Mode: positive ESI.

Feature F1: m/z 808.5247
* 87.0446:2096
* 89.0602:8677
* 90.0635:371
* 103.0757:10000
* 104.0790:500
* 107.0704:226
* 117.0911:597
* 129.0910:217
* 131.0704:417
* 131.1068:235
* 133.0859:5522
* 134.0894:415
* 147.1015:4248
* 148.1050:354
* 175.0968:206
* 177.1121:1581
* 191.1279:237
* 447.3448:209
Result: Low-mass fragments fit 89.0602 C4H9O2+, 87.0446 C4H7O2+. Commonly read as 89.0602 (polyethylene glycol unit), though other structures fit. No confident formula. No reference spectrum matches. RT 4.6 min.

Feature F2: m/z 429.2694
* 87.0445:934 "C4H7O2+"
* 89.0602:10000 "C4H9O2+"
* 90.0635:561
* 103.0757:9775 "C5H11O2+ (piece *CCOCCOC)"
* 104.0802:514
* 107.0716:364
* 111.0442:505 "C6H7O2+"
* 117.0920:278
* 133.0648:3040 "C9H9O+"
* 133.0859:4949
* 134.0694:396
* 134.0911:378
* 147.1015:2472 "C7H15O3+ (piece *CCOCCOCCOC)"
* 148.1067:304
* 155.0699:1365
* 177.1124:1153 "C8H17O4+"
* 215.0933:301
* 236.0802:1138
Result: [M+H]+ of C19H40O10, probably nonaethylene glycol monomethyl ether, COCCOCCOCCOCCOCCOCCOCCOCCOCCO. Class: Organooxygen compounds. (p = 0.75). RT 4.6 min.
Candidates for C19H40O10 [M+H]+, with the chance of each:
75% nonaethylene glycol monomethyl ether, COCCOCCOCCOCCOCCOCCOCCOCCOCCO
25% none of these

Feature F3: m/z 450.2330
* 83.0496:451 "C5H7O+"
* 89.0601:263
* 111.0442:1212 "C6H7O2+"
* 113.0597:255
* 127.0754:403 "C7H11O2+"
* 129.0546:357
* 155.0701:10000
* 156.0734:1013
* 173.0807:2308 "C8H13O4+"
* 174.0841:205
* 199.0963:234
* 217.1067:1782 "C10H17O5+"
* 218.1100:271
* 236.0802:272
* 261.1328:245
* 345.1538:251
* 389.1799:945 "C18H29O9+ (loss of C2H7NO)"
* 390.1834:260
* 433.2063:6963 "C20H33O10+ (loss of NH3)"
* 434.2096:2156
* 435.2120:311
Result: [M+NH4]+ of C20H32O10, probably 1,4,7,14,17,20-hexaoxacyclohexacosane-8,13,21,26-tetrone, O=C1CCCCC(=O)OCCOCCOC(=O)CCCCC(=O)OCCOCCO1. Class: Carboxylic acids and derivatives. (p = 0.74). RT 4.6 min.
Candidates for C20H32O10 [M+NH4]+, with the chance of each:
74% 1,4,7,14,17,20-hexaoxacyclohexacosane-8,13,21,26-tetrone, O=C1CCCCC(=O)OCCOCCOC(=O)CCCCC(=O)OCCOCCO1
26% none of these

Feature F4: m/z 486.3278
* 83.0864:339
* 84.0819:258
* 85.0659:536 "C5H9O+"
* 87.0445:1210 "C4H7O2+"
* 89.0602:2915 "C4H9O2+"
* 100.0768:267
* 103.0757:10000 "C5H11O2+"
* 104.0798:419
* 111.0450:242
* 111.0693:468
* 117.0923:511 "C6H13O2+"
* 129.0925:708 "C7H13O2+"
* 133.0859:1715
* 147.1014:2915 "C7H15O3+"
* 149.0727:695
* 155.0704:1086
* 173.0824:227
* 173.1191:206
* 177.1145:428
* 184.0759:266
* 193.0994:634
* 215.0777:224
* 219.0787:556
* 273.0663:223
* 278.1091:950
* 280.1057:768
* 396.2101:226
* 486.3306:1248 "precursor"
Result: Tentatively C=CCOCCOCCOCCOCCOCCOCCOCCOCCOCCOC (C22H44O10, [M+NH4]+). Class: Organooxygen compounds. A better scan would help confirm this. (p = 0.56). RT 4.6 min.
Candidates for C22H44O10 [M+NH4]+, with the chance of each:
56% C=CCOCCOCCOCCOCCOCCOCCOCCOCCOCCOC
44% none of these

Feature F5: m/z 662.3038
* 89.0602:1860 "C4H9O2+"
* 103.0757:1576 "C5H11O2+"
* 107.0705:2622 "C4H11O3+"
* 111.0443:2759 "C6H7O2+"
* 149.0709:6406 "C8H9N2O+"
* 155.0701:10000
* 156.0739:930
* 173.0809:4075
* 175.0504:790 "C9H7N2O2+"
* 175.0863:1125
* 193.0970:6221 "C10H13N2O2+"
* 213.1017:864 "C13H13N2O+"
* 217.1068:7798
* 218.1104:930
* 219.0763:9229 "C11H11N2O3+"
* 220.0828:1144
* 241.1005:900 "C19H13+"
* 255.1340:1268 "C12H19N2O4+"
* 259.1075:3691 "C14H15N2O3+"
* 260.1101:731
* 261.1329:1621
* 281.1127:2939 "C13H17N2O5+"
* 303.1331:987
* 321.1430:809
* 323.1129:1608
* 342.1148:1854
* 347.1599:841
* 365.1702:6855
* 366.1739:1515
* 391.1494:953
* 429.1761:811
* 435.1761:1010
* 497.2146:750
* 539.2120:803
* 645.2758:6875 "C31H41N4O11+ (loss of NH3)"
* 646.2794:2837
Result: Best ion formula, uncertain: C31H44N5O11+. (p = 0.63). RT 4.7 min.

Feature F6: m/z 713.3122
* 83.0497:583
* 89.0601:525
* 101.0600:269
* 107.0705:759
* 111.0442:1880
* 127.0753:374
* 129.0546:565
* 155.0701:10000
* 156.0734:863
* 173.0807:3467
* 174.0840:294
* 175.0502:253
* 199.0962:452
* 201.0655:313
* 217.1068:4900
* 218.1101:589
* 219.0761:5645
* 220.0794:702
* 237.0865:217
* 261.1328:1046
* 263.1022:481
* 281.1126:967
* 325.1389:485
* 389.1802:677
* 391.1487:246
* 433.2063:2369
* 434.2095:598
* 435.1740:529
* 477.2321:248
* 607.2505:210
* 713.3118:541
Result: Low-mass fragments fit 107.0705 C4H11O3+, 89.0601 C4H9O2+. No confident formula. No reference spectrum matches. RT 4.6 min.

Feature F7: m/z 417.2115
* 83.0497:1089 "C5H7O+"
* 89.0603:259
* 101.0601:1320 "C5H9O2+"
* 111.0443:4263 "C6H7O2+"
* 112.0477:284
* 113.0600:208
* 127.0755:512 "C7H11O2+"
* 129.0547:2620 "C6H9O3+"
* 147.0652:735 "C6H11O4+"
* 155.0701:10000
* 156.0735:1094
* 173.0808:8745 "C8H13O4+"
* 174.0842:701
* 183.1017:881 "C10H15O3+"
* 199.0961:359
* 217.1068:5244 "C10H17O5+"
* 218.1102:742
* 227.1274:800 "C12H19O4+"
* 245.1385:233
* 251.0793:243
* 273.0635:328
* 345.1541:1798 "C16H25O8+ (loss of C4H8O)"
* 346.1567:416
* 373.1854:385
* 417.2111:4128 "precursor"
Result: C20H33O9+; most likely C20H32O9 as [M+H]+. No structure assigned. (p = 0.73). RT 4.7 min.
Candidates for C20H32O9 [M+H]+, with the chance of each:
12% O=C1CCCCC(=O)OCCOCCOC(=O)CCCCC(=O)OCCCCO1 (in silico)
3% CC1CCOC(=O)CCCCC(=O)OCCOCCOC(=O)CCCCC(=O)O1 (in silico)
85% none of these

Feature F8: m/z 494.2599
* 83.0496:591 "C5H7O+"
* 89.0602:652 "C4H9O2+"
* 99.0445:522 "C5H7O2+"
* 101.0600:762 "C5H9O2+"
* 103.0758:902 "C5H11O2+"
* 111.0443:1350 "C6H7O2+"
* 127.0769:341
* 129.0561:521 "C6H9O3+"
* 149.0725:450
* 155.0702:10000
* 156.0738:916
* 173.0808:2947 "C8H13O4+"
* 174.0859:293
* 193.0997:325
* 199.0985:299
* 217.1070:2385 "C10H17O5+"
* 218.1130:322
* 219.0799:317
* 261.1341:455 "C12H21O6+"
* 345.1592:284
* 389.1796:1211 "C18H29O9+"
* 390.1895:280
* 433.2063:7588 "C20H33O10+ (loss of C2H7NO)"
* 434.2098:2000
* 435.2213:300
* 477.2326:1324 "C22H37O11+ (loss of NH3)"
* 478.2446:377
Result: C22H40NO11+; most likely C22H36O11 as [M+NH4]+. No structure assigned. Class: Carboxylic acids and derivatives. (p = 0.88). RT 4.7 min.
Candidates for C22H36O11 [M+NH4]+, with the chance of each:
9% O=C1CCCCC(=O)OCCOCCOC(=O)CCCCC(=O)OCCOCCOCCO1 (in silico)
3% O=C1CCCCC(=O)OCCOC(=O)CCCCC(=O)OCCOCCOCCOCCO1 (in silico)
88% none of these

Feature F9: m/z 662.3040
* 87.0446:1628 "C4H7O2+"
* 89.0602:3740 "C4H9O2+"
* 103.0757:3730 "C5H11O2+"
* 107.0705:2908 "C4H11O3+"
* 111.0443:3044 "C6H7O2+"
* 129.0547:959 "C6H9O3+"
* 133.0860:1493
* 147.1015:1008 "C7H15O3+"
* 149.0709:7300 "C8H9N2O+"
* 155.0702:10000
* 173.0809:5044
* 175.0502:1205 "C9H7N2O2+"
* 175.0888:1295
* 193.0970:6270 "C10H13N2O2+"
* 213.1024:1177 "C13H13N2O+"
* 217.1069:9736
* 218.1102:1259
* 219.0762:9321 "C11H11N2O3+"
* 220.0795:1211
* 255.1337:1298 "C12H19N2O4+"
* 259.1077:5088 "C14H15N2O3+"
* 260.1107:976
* 261.1331:1810
* 281.1132:2913 "C13H17N2O5+"
* 323.1139:3052
* 323.1713:1008
* 342.1161:1087
* 365.1704:6597
* 366.1737:1437
* 367.1379:1064
* 391.1492:1152
* 429.1772:1245
* 435.1755:1164
* 539.2140:1154
* 645.2761:5933 "C31H41N4O11+ (loss of NH3)"
* 646.2794:2136
Result: Best ion formula, uncertain: C31H44N5O11+. (p = 0.63). RT 4.8 min.

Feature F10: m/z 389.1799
* 83.0497:758 "C5H7O+"
* 101.0600:494 "C5H9O2+"
* 111.0443:1948 "C6H7O2+"
* 113.0599:224
* 127.0754:499 "C7H11O2+"
* 129.0547:912 "C6H9O3+"
* 149.0233:1105 "C8H5O3+"
* 155.0701:10000
* 156.0734:927
* 173.0808:5996 "C8H13O4+"
* 174.0841:427
* 217.1068:1625 "C10H17O5+"
* 218.1102:203
* 261.1329:402 "C12H21O6+"
* 345.1539:478 "C16H25O8+ (loss of C2H4O)"
* 373.1853:2859
* 374.1888:312
* 389.1800:3721 "precursor"
Result: Best ion formula, uncertain: C18H29O9+. May be an in-source fragment. (p = 0.85). RT 4.7 min.

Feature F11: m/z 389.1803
* 83.0496:758 "C5H7O+"
* 83.0860:211
* 89.0602:223
* 101.0601:301
* 111.0443:1603 "C6H7O2+"
* 113.0598:307
* 127.0754:525 "C7H11O2+"
* 129.0546:602 "C6H9O3+"
* 149.0232:1113 "C8H5O3+"
* 155.0701:10000
* 156.0734:972
* 173.0807:3372 "C8H13O4+"
* 174.0841:340
* 199.0963:228
* 217.1067:1855 "C10H17O5+"
* 218.1102:249
* 261.1328:444 "C12H21O6+"
* 345.1538:536 "C16H25O8+ (loss of C2H4O)"
* 389.1798:4019 "precursor"
Result: Best ion formula, uncertain: C18H29O9+. May be an in-source fragment. (p = 0.85). RT 4.6 min.

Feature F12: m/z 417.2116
* 83.0496:1171 "C5H7O+"
* 101.0600:1204 "C5H9O2+"
* 111.0443:4910 "C6H7O2+"
* 112.0476:361
* 127.0754:476 "C7H11O2+"
* 129.0546:1835 "C6H9O3+"
* 147.0650:364
* 155.0701:10000
* 156.0734:972
* 173.0807:8828 "C8H13O4+"
* 174.0841:895
* 183.1014:833 "C10H15O3+"
* 199.0961:385
* 217.1068:6313 "C10H17O5+"
* 218.1101:853
* 227.1274:806 "C12H19O4+"
* 345.1538:2732 "C16H25O8+ (loss of C4H8O)"
* 346.1572:568
* 373.1850:510 "C18H29O8+ (loss of C2H4O)"
* 417.2113:5322 "precursor"
Result: C20H33O9+; most likely C20H32O9 as [M+H]+. No structure assigned. (p = 0.73). RT 4.6 min.
Candidates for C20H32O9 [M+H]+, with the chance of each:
12% O=C1CCCCC(=O)OCCOCCOC(=O)CCCCC(=O)OCCCCO1 (in silico)
3% CC1CCOC(=O)CCCCC(=O)OCCOCCOC(=O)CCCCC(=O)O1 (in silico)
85% none of these

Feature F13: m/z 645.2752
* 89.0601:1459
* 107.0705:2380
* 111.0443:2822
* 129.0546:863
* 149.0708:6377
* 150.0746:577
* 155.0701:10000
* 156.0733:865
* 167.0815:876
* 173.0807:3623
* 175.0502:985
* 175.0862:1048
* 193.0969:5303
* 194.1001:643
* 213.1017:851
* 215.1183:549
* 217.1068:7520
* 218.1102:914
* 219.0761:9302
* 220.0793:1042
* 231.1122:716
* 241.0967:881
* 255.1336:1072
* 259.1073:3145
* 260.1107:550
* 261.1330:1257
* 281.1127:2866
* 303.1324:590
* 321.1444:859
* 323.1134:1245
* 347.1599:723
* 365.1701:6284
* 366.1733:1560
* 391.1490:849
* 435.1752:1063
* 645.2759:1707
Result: Low-mass fragments fit 107.0705 C4H11O3+, 89.0601 C4H9O2+. No confident formula. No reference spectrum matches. RT 4.7 min.

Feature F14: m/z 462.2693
* 83.0505:303
* 89.0609:257
* 89.1085:278
* 101.0611:391
* 103.0766:269
* 111.0443:1833 "C6H7O2+"
* 129.0546:936 "C6H9O3+"
* 155.0702:5386
* 156.0755:292
* 173.0807:4626 "C8H13O4+"
* 183.1013:518 "C10H15O3+"
* 217.1069:3748 "C10H17O5+"
* 227.1278:450 "C12H19O4+"
* 345.1544:1798 "C16H25O8+"
* 373.1931:339
* 417.1334:307
* 417.2115:10000 "C20H33O9+ (loss of C2H7N)"
* 418.2218:404
* 462.2678:1769 "precursor"
Result: Best ion formula, uncertain: C22H40NO9+. The call may need more than this one scan. (p = 0.65). RT 4.6 min.

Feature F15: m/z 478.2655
* 83.0504:734 "C5H7O+"
* 83.0863:341
* 87.0445:1154 "C4H7O2+"
* 89.0602:1937 "C4H9O2+"
* 99.0448:261
* 101.0610:582 "C5H9O2+"
* 103.0757:2356 "C5H11O2+"
* 111.0443:1830 "C6H7O2+"
* 127.0770:531 "C7H11O2+"
* 129.0560:555 "C6H9O3+"
* 129.0921:251
* 133.0858:1224
* 147.1033:586 "C7H15O3+"
* 149.0729:649
* 155.0702:10000
* 156.0735:1250
* 173.0808:2786 "C8H13O4+"
* 174.0864:604
* 175.0877:234
* 183.1034:485 "C10H15O3+"
* 193.0987:230
* 199.0991:446
* 201.1147:468
* 217.1067:2302 "C10H17O5+"
* 218.1117:236
* 219.0801:453 "C16H11O+"
* 245.1415:560
* 261.1366:515
* 345.1597:432
* 389.1809:1129 "C18H29O9+ (loss of C4H11NO)"
* 417.2180:663
* 433.2062:5273 "C20H33O10+ (loss of C2H7N)"
* 434.2176:460
* 461.2383:2372 "C22H37O10+ (loss of NH3)"
* 462.2483:504
* 478.2712:748 "precursor"
Result: C22H40NO10+; most likely C22H36O10 as [M+NH4]+. No structure assigned. (p = 0.86). RT 4.8 min.

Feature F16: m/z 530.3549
* 85.0660:766 "C5H9O+"
* 87.0446:1632 "C4H7O2+"
* 89.0602:3625 "C4H9O2+"
* 97.0764:1432
* 98.0975:447
* 99.0928:757
* 100.0771:334
* 103.0757:10000 "C5H11O2+"
* 111.0450:338
* 113.0607:445 "C6H9O2+"
* 113.1078:1370
* 114.0677:295
* 114.1028:7148
* 115.0869:2695
* 115.1232:4951
* 117.0922:438
* 123.0927:402
* 129.0909:1686 "C7H13O2+"
* 133.0876:2117
* 147.1015:3293 "C7H15O3+"
* 149.0712:1896
* 155.0721:1499
* 167.0824:311
* 173.0833:851
* 177.1135:455 "C8H17O4+"
* 184.0758:315
* 193.0997:953 "C15H13+"
* 219.0789:470 "C16H11O+"
* 297.1346:1531
* 302.0496:327
* 323.1249:2356
* 414.2188:430
* 417.2162:377
* 447.3485:281
* 484.1443:327
* 530.3619:1304
Result: C24H52NO11+; most likely C24H48O11 as [M+NH4]+. No structure assigned. A better scan would help confirm this. (p = 0.89). RT 4.6 min.
Candidates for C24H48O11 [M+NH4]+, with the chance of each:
49% C=CCOCCOCCOCCOCCOCCOCCOCCOCCOCCOCCOC
3% C=COCCCOCCOCCOCCOCCOCCOCCOCCOCCOCCOC
48% none of these

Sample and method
Organism: Homo sapiens
Mass spectrometer: Q Exactive
Study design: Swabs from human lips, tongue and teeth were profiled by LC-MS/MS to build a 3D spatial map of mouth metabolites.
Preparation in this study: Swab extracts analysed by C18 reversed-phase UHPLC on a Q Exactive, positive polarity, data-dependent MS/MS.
Material: mouth swab
Method: C18 RP-UHPLC, Q Exactive, positive mode
Data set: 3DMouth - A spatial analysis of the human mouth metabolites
Tags: Human, Swab, Mouth, Teeth
Accession: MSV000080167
